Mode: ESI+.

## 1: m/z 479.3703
Dominant (over 30%): 223.130 [C11H20NaO3+], 479.367 [C27H52NaO5+ (precursor)]
Intermediate (5 to 30%): 57.070 [C4H9+], 71.086 [C5H11+], 85.101 [C6H13+], 89.060, 133.086, 224.134, 239.149, 463.397
Best ion formula, uncertain: C27H52NaO5+. Elutes at 8.8 min.

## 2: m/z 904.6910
Dominant (over 30%): 115.112 [C7H15O+], 117.091 [C6H13O2+], 173.153 [C10H21O2+]
Intermediate (5 to 30%): 100.075, 101.096 [C6H13O+], 156.138 [C9H18NO+], 174.157, 175.133 [C9H19O3+], 231.195 [C13H27O3+]
Minor (up to 5%): 97.101 [C7H13+]
Best ion formula, uncertain: C46H98NO15+. Elutes at 8.6 min.
Chance of each structure for C46H94O15 [M+NH4]+: 0.43 CCCCOCC(C)OCC(C)OCC(C)OCC(C)OCC(C)OCC(C)OCC(C)OCC(C)OCC(C)OCC(C)OCC(C)OCC(C)OCC(C)OCC(C)O | 0.09 CCCCOC(C)COC(C)COC(C)COC(C)COC(C)COC(C)COC(C)COC(C)COC(C)COC(C)COC(C)COC(C)COC(C)COC(C)CO | 0.48 something else

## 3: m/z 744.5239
Dominant (over 30%): 125.096 [C8H13O+], 163.111 [C11H15O+], 189.112 [C9H17O4+], 227.127 [C12H19O4+], 265.143 [C15H21O4+], 435.237, 453.247, 483.367 [C28H51O6+]
Intermediate (5 to 30%): 191.106 [C12H15O2+], 283.153 [C15H23O5+]
Best ion formula, uncertain: C40H74NO11+. Elutes at 8.8 min.

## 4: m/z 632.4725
Dominant (over 30%): 83.085 [C6H11+], 125.096 [C8H13O+], 143.070 [C7H11O3+], 227.128 [C12H19O4+], 245.138 [C12H21O5+], 313.274 [C19H37O3+], 341.195 [C18H29O6+], 359.205 [C18H31O7+], 483.367 [C28H51O6+], 597.436 [C34H61O8+]
Best ion formula, uncertain: C34H66NO9+. Elutes at 8.9 min.

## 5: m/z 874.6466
Dominant (over 30%): 311.294 [C20H39O2+]
Intermediate (5 to 30%): 89.060 [C4H9O2+], 133.086 [C6H13O3+], 312.297
Minor (up to 5%): 177.112 [C8H17O4+]
Ion C44H92NO15+, likely [M+NH4]+ of C44H88O15; structure open. Elutes at 8.8 min.
Chance of each structure for C44H88O15 [M+NH4]+: 0.22 CCCCCCCCCCCCCCCCCC(=O)OCCOCCOCCOCCOCCOCCOCCOCCOCCOCCOCCOCCOCCO (in silico) | 0.78 something else

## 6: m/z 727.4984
Dominant (over 30%): 97.101 [C7H13+], 125.096 [C8H13O+], 163.111 [C11H15O+], 189.112 [C9H17O4+], 227.127 [C12H19O4+], 265.143 [C15H21O4+]
Intermediate (5 to 30%): 81.070 [C6H9+], 83.085 [C6H11+], 435.237, 483.368 [C28H51O6+]
Best ion formula, uncertain: C40H71O11+. Elutes at 8.8 min.

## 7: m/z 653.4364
Dominant (over 30%): 653.437 [C38H62NaO7+ (precursor)]
Intermediate (5 to 30%): 211.094 [C9H16NaO4+], 465.333 [C29H46NaO3+]
Minor (up to 5%): 71.086 [C5H11+], 81.070 [C6H9+], 95.085 [C7H11+], 199.147 [C15H19+], 283.263 [C18H35O2+], 311.295 [C20H39O2+], 609.448 [C37H62NaO5+]
Ion C38H62NaO7+, likely [M+Na]+ of C38H62O7; structure open. Another ion of the same compound would help confirm this. Elutes at 8.7 min.

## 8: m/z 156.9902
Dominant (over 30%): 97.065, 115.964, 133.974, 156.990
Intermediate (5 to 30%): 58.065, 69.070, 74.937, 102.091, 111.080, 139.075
No formula scored well. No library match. Elutes at 8.6 min.

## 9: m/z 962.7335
Dominant (over 30%): 115.112 [C7H15O+], 117.091 [C6H13O2+], 173.153 [C10H21O2+]
Intermediate (5 to 30%): 89.060 [C4H9O2+], 97.101 [C7H13+], 101.096 [C6H13O+], 156.138 [C9H18NO+], 175.133 [C9H19O3+], 231.195 [C13H27O3+], 311.294 [C20H39O2+]
Best ion formula, uncertain: C49H104NO16+. Elutes at 8.9 min.
Chance of each structure for C49H100O16 [M+NH4]+: 0.13 CCCCOCC(C)OCC(C)OCC(C)OCC(C)OCC(C)OCC(C)OCC(C)OCC(C)OCC(C)OCC(C)OCC(C)OCC(C)OCC(C)OCC(C)OCC(C)O (in silico) | 0.87 something else

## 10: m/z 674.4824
Dominant (over 30%): 83.085 [C6H11+], 125.096 [C8H13O+], 175.096 [C8H15O4+], 189.112 [C9H17O4+], 213.112 [C11H17O4+], 227.127 [C12H19O4+], 383.205, 401.216 [C20H33O8+], 483.367 [C28H51O6+], 639.445 [C36H63O9+]
Best ion formula, uncertain: C36H68NO10+. Elutes at 8.9 min.

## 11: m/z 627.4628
Dominant (over 30%): 439.356 [C30H47O2+], 627.466 [C39H63O6+ (precursor)]
Intermediate (5 to 30%): 81.070 [C6H9+], 95.085 [C7H11+], 107.085 [C8H11+], 109.101 [C8H13+], 147.116 [C11H15+], 149.132 [C11H17+], 161.132 [C12H17+], 440.360
Ion C39H63O6+, likely [M+H]+ of C39H62O6; structure open. This scan alone may not settle the call. Elutes at 8.7 min.
Chance of each structure for C39H62O6 [M+H]+: 0.06 C=C(C)C1CCC2(C(=O)OCC)CCC3(C)C(CCC4C5(C)CCC(OC(=O)CC(C)(C)CC(=O)O)C(C)(C)C5CCC43C)C12 | 0.05 C=C(C)C1CCC2(C(=O)OCCC)CCC3(C)C(CCC4C5(C)CCC(OC(=O)CC(C)(C)C(=O)O)C(C)(C)C5CCC43C)C12 | 0.03 CC1(C)CCC2(C(=O)O)CCC3(C)C(=CCC4C5(C)CCC(OC(=O)CCCCCCCC(=O)O)C(C)(C)C5CCC43C)C2C1 (in silico) | 0.86 something else

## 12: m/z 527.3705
Dominant (over 30%): 95.085 [C7H11+], 109.101 [C8H13+], 133.101 [C10H13+], 151.112 [C10H15O+], 175.148 [C13H19+], 187.148 [C14H19+], 201.164 [C15H21+], 269.225 [C20H29+], 467.352 [C31H47O3+], 527.378 [C33H51O5+ (precursor)]
Best ion formula, uncertain: C33H51O5+. This scan alone may not settle the call. Elutes at 8.7 min.

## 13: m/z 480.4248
Dominant (over 30%): 57.070 [C4H9+], 71.085 [C5H11+], 89.060, 133.086, 463.400 [C26H55O6+]
Intermediate (5 to 30%): 85.101 [C6H13+], 95.086 [C7H11+], 97.101 [C7H13+], 223.130, 239.149 [C10H23O6+]
Tentatively 2-[2-[2-[2-(2-hexadecoxyethoxy)ethoxy]ethoxy]ethoxy]ethanol, CCCCCCCCCCCCCCCCOCCOCCOCCOCCOCCO or a related isomer (C26H54O6, [M+NH4]+). Elutes at 8.8 min.
Chance of each structure for C26H54O6 [M+NH4]+: 0.25 2-[2-[2-[2-(2-hexadecoxyethoxy)ethoxy]ethoxy]ethoxy]ethanol, CCCCCCCCCCCCCCCCOCCOCCOCCOCCOCCO | 0.75 something else

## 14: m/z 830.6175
Dominant (over 30%): 311.294 [C20H39O2+]
Intermediate (5 to 30%): 89.060 [C4H9O2+], 133.086 [C6H13O3+], 171.138 [C10H19O2+], 227.200 [C14H27O2+], 312.297
Minor (up to 5%): 228.204
Likely CCCCCCCCCCCCCCCCCC(=O)OCCOCCOCCOCCOCCOCCOCCOCCOCCOCCOCCOCCO or a close isomer (C42H84O14, [M+NH4]+). Elutes at 8.9 min.
Chance of each structure for C42H84O14 [M+NH4]+: 0.71 CCCCCCCCCCCCCCCCCC(=O)OCCOCCOCCOCCOCCOCCOCCOCCOCCOCCOCCOCCO | 0.29 something else

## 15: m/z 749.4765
Dominant (over 30%): 749.480 [C40H70NaO11+ (precursor)]
Intermediate (5 to 30%): 97.101 [C7H13+], 125.096 [C8H13O+], 211.093 [C9H16NaO4+], 227.127 [C12H19O4+], 267.119 [C12H20NaO5+], 493.240 [C24H38NaO9+], 505.350 [C28H50NaO6+], 561.374 [C31H54NaO7+]
Minor (up to 5%): 95.085 [C7H11+]
Best ion formula, uncertain: C40H70NaO11+. Elutes at 8.8 min.

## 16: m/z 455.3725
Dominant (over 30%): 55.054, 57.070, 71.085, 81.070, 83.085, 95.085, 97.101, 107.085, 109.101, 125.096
Formula candidates: C27H51O5+, score 0.90. If right, neutral C27H50O5, [M+H]+. Under C27H51O5+: fragment formulas: 125.096 C8H13O+, 109.101 C8H13+, 107.085 C8H11+, 97.101 C7H13+, 95.085 C7H11+, 83.085 C6H11+, 81.070 C6H9+, 71.085 C5H11+, 57.070 C4H9+, 55.054 C4H7+. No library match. Elutes at 8.6 min.

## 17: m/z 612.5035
Dominant (over 30%): 57.070 [C4H9+], 71.085 [C5H11+], 89.060, 133.086
Intermediate (5 to 30%): 85.101 [C6H13+], 97.101 [C7H13+], 130.086, 177.112, 283.263 [C18H35O2+], 595.478 [C32H67O9+]
Tentatively CCCCCCCCCCCCCCCCOCCOCCOCCOCCOCCOCCOCCOCCO or a related isomer (C32H66O9, [M+NH4]+). Elutes at 8.7 min.
Chance of each structure for C32H66O9 [M+NH4]+: 0.67 CCCCCCCCCCCCCCCCOCCOCCOCCOCCOCCOCCOCCOCCO | 0.33 something else

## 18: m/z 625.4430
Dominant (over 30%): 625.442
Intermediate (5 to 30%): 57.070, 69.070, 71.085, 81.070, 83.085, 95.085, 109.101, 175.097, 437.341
Low-mass fragments fit 109.101 C8H13+, 95.085 C7H11+, 83.085 C6H11+, 81.070 C6H9+, 71.085 C5H11+, 69.070 C5H9+, 57.070 C4H9+. Formula candidates: C39H61O6+, score 0.18. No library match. Elutes at 8.7 min.

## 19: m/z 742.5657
Dominant (over 30%): 311.294 [C20H39O2+]
Intermediate (5 to 30%): 89.060 [C4H9O2+], 133.086 [C6H13O3+], 312.297
Tentatively CCCCCCCCCCCCCCCCCC(=O)OCCOCCOCCOCCOCCOCCOCCOCCOCCOCCO or a related isomer (C38H76O12, [M+NH4]+). Class: Fatty Acyls. Elutes at 8.9 min.
Chance of each structure for C38H76O12 [M+NH4]+: 0.69 CCCCCCCCCCCCCCCCCC(=O)OCCOCCOCCOCCOCCOCCOCCOCCOCCOCCO | 0.31 something else

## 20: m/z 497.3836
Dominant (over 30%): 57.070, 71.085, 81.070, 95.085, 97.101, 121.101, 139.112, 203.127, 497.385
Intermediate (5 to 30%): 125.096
Formula candidates: C29H53O6+, score 0.74. If right, neutral C29H52O6, [M+H]+. Under C29H53O6+: fragment formulas: 203.127 C10H19O4+, 139.112 C9H15O+, 125.096 C8H13O+, 121.101 C9H13+, 97.101 C7H13+, 95.085 C7H11+, 81.070 C6H9+, 71.085 C5H11+, 57.070 C4H9+. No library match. Elutes at 8.8 min.

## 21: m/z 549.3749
Dominant (over 30%): 549.377 [C30H54NaO7+ (precursor)]
Intermediate (5 to 30%): 211.094 [C9H16NaO4+]
Minor (up to 5%): 69.070 [C5H9+], 81.070 [C6H9+], 89.060, 95.085 [C7H11+], 97.101 [C7H13+], 109.101 [C8H13+], 267.120 [C12H20NaO5+], 339.289 [C21H39O3+]
Best ion formula, uncertain: C30H54NaO7+. Elutes at 8.6 min.

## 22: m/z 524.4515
Dominant (over 30%): 71.085 [C5H11+], 89.060, 133.086
Intermediate (5 to 30%): 57.070 [C4H9+], 85.101 [C6H13+], 97.101 [C7H13+], 130.086, 177.112, 283.175 [C12H27O7+], 507.424 [C28H59O7+]
Tentatively CCCCCCCCCCCCCCCCOCCOCCOCCOCCOCCOCCO or a related isomer (C28H58O7, [M+NH4]+). Elutes at 8.8 min.
Chance of each structure for C28H58O7 [M+NH4]+: 0.64 CCCCCCCCCCCCCCCCOCCOCCOCCOCCOCCOCCO | 0.36 something else

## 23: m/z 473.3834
Dominant (over 30%): 57.070 [C4H9+], 71.085 [C5H11+], 81.070 [C6H9+], 83.085 [C6H11+], 95.085 [C7H11+], 97.101 [C7H13+], 125.096 [C8H13O+], 217.143 [C11H21O4+], 313.273 [C19H37O3+], 455.373 [C27H51O5+]
Best ion formula, uncertain: C27H53O6+. Elutes at 8.6 min.

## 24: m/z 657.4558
Dominant (over 30%): 83.085 [C6H11+], 97.101 [C7H13+], 125.096 [C8H13O+], 175.096 [C8H15O4+], 189.112 [C9H17O4+], 213.112 [C11H17O4+], 227.127 [C12H19O4+], 383.206 [C20H31O7+], 401.216 [C20H33O8+], 639.446 [C36H63O9+]
Best ion formula, uncertain: C36H65O10+. Elutes at 8.9 min.

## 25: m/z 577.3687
Dominant (over 30%): 577.373 [C31H54NaO8+ (precursor)]
Intermediate (5 to 30%): 71.085 [C5H11+], 81.069 [C6H9+], 89.059, 109.101 [C8H13+], 311.295 [C20H39O2+], 321.165
Minor (up to 5%): 95.085 [C7H11+], 135.116 [C10H15+], 149.095 [C10H13O+]
Best ion formula, uncertain: C31H54NaO8+. Another ion of the same compound would help confirm this. Elutes at 8.7 min.

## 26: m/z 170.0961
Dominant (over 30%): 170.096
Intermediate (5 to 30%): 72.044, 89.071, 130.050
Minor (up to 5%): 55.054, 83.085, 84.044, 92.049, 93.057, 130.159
The ion is C12H12N+. Elutes at 8.7 min.

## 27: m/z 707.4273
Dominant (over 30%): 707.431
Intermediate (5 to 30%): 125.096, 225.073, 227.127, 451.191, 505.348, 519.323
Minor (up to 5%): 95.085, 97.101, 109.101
Low-mass fragments fit 125.096 C8H13O+, 109.101 C8H13+, 97.101 C7H13+, 95.085 C7H11+. No formula scored well. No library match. Elutes at 8.6 min.

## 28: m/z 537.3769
Dominant (over 30%): 537.377 [C29H54NaO7+ (precursor)]
Intermediate (5 to 30%): 57.070 [C4H9+], 71.085 [C5H11+], 81.070 [C6H9+], 83.085 [C6H11+], 85.101 [C6H13+], 95.085 [C7H11+], 133.101 [C10H13+], 161.096 [C11H13O+], 225.111 [C12H17O4+]
Best ion formula, uncertain: C29H54NaO7+. Elutes at 8.6 min.

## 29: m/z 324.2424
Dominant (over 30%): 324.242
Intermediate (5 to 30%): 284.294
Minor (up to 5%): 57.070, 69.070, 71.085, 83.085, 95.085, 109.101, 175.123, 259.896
Best ion formula, uncertain: C21H30N3+. Elutes at 8.6 min.

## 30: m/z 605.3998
Dominant (over 30%): 605.401 [C33H58NaO8+ (precursor)]
Intermediate (5 to 30%): 249.109 [C12H18NaO4+], 263.125 [C13H20NaO4+], 349.161 [C17H26NaO6+], 449.323 [C25H46NaO5+]
Minor (up to 5%): 71.085 [C5H11+], 81.069 [C6H9+], 95.085 [C7H11+], 235.094 [C11H16NaO4+], 491.330
Best ion formula, uncertain: C33H58NaO8+. Elutes at 8.8 min.

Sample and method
Source given for the study: built environment
MS platform: Q Exactive
Method: C18 positive ESI Q Exactive Plus
Material: cloth surface swab
Setting: office building
Surface location: floor_by_exit
Extract: 50% ethanol
Data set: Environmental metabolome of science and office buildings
